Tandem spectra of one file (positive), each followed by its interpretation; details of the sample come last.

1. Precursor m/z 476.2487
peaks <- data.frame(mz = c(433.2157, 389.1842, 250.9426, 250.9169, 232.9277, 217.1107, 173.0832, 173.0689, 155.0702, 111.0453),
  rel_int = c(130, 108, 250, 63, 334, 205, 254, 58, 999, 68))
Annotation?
Tentative composition C22H38NO10+. Another ion of the same compound would help confirm this. (p = 0.51). RT = 11.1 min.
Peak formulas, by exact mass: 111.0453 C6H7O2+; 173.0832 C11H11NO+•; 217.1107 C13H15NO2+•

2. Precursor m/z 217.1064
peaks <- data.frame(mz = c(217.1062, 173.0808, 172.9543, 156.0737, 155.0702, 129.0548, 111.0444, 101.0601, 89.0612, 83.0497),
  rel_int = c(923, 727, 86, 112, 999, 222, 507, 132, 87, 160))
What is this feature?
[M+H]+ of C10H16O5; best candidate, uncertain: Lactone G (AA-DEG), O=C1CCCCC(=O)OCCOCCO1. (p = 0.62). RT = 11.1 min.
Structure candidates for C10H16O5 [M+H]+, most likely first: 0.62 Lactone G (AA-DEG), O=C1CCCCC(=O)OCCOCCO1; 0.38 something else
Peak formulas, by exact mass: 83.0497 C5H7O+ (C5H10O4 lost); 101.0601 C5H9O2+ (C5H8O3 lost); 111.0444 C6H7O2+ (C4H10O3 lost); 129.0548 C6H9O3+ (C4H8O2 lost); 173.0808 C8H13O4+ (C2H4O lost); 217.1062 precursor

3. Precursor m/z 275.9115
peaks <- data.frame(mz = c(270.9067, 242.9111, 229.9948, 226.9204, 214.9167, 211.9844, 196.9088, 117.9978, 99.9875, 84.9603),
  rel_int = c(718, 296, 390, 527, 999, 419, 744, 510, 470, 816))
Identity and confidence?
Likely inorganic or metal-containing ion. (p = 0.80). RT = 11.1 min

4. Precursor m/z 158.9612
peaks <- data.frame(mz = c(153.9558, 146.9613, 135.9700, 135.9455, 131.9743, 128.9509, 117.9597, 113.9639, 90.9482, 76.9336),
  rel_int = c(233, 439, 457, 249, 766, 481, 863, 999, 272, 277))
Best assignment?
Likely inorganic or metal-containing ion. (p = 0.80). RT = 11.1 min

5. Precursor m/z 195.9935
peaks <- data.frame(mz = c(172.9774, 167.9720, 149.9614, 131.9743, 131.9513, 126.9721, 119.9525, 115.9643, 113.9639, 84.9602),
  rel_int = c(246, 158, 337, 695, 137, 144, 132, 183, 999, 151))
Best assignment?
Likely inorganic or metal-containing ion. (p = 0.80). RT = 11.1 min

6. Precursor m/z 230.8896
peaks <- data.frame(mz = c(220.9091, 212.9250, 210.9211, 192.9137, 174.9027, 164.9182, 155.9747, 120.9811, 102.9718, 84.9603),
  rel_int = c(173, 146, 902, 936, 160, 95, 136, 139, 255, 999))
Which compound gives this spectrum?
Likely inorganic or metal-containing ion. (p = 0.80). RT = 11.1 min

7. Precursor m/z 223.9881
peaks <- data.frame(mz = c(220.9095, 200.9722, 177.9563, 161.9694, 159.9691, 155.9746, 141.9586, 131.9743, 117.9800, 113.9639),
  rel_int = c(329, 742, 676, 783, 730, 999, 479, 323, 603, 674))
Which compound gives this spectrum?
Likely inorganic or metal-containing ion. (p = 0.80). RT = 11.1 min

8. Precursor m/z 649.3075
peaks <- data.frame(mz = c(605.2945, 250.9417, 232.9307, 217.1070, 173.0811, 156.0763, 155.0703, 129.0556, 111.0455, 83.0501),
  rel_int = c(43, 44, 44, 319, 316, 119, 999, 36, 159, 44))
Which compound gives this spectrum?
Tentative composition C30H49O15+. Another ion of the same compound would help confirm this. (p = 0.87). RT = 11.1 min.
Peak formulas, by exact mass: 83.0501 C5H7O+; 173.0811 C8H13O4+; 217.1070 C10H17O5+

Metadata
Species: Homo sapiens
Instrument: Q Exactive
Study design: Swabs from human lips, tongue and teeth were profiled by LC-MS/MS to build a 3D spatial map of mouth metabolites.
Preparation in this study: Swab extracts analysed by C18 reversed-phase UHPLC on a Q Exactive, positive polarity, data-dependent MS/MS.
Method: C18 RP-UHPLC, Q Exactive, positive mode
Material: mouth swab
Data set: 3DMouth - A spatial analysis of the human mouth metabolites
Keywords: Human, Swab, Mouth, Teeth
